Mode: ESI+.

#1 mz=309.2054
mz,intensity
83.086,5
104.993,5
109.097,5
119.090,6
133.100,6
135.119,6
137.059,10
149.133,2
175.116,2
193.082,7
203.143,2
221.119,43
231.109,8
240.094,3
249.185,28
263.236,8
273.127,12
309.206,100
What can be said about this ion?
Ion formula probably C18H29O4+. RT 56 s.

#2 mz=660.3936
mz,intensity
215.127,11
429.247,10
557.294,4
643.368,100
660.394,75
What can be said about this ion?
[M+NH4]+ of C33H54O12; best candidate, uncertain: CC1(C)COC(=O)CCCCC(=O)OCC(C)(C)COC(=O)CCCCC(=O)OCC(C)(C)COC(=O)CCCCC(=O)OC1. Estimated probability 0.55. RT 65 s.
Structure candidates for C33H54O12 [M+NH4]+, most likely first: CC1(C)COC(=O)CCCCC(=O)OCC(C)(C)COC(=O)CCCCC(=O)OCC(C)(C)COC(=O)CCCCC(=O)OC1: 0.55; CC1CCOC(=O)CCCCC(=O)OCC(C)(C)COC(=O)CCCCC(=O)OCC(C)(C)COC(=O)CCCCC(=O)OC1 (in silico): 0.03; none of these: 0.42
Fragment ions: m/z 660.394 precursor; m/z 643.368 C33H55O12+; m/z 429.247 C22H37O8+; m/z 215.127 C11H19O4+

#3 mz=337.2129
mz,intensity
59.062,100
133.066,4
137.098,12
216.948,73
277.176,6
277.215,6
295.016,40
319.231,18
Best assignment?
Ion formula probably C18H34KO3+. This ion alone may not settle the call. RT 67 s.

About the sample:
Sample origin: Homo sapiens
Preparation in this study: Serum lipid extraction.
Method: LC-QTOF positive mode
Material: serum
Clinical group: benign multiple sclerosis
Project: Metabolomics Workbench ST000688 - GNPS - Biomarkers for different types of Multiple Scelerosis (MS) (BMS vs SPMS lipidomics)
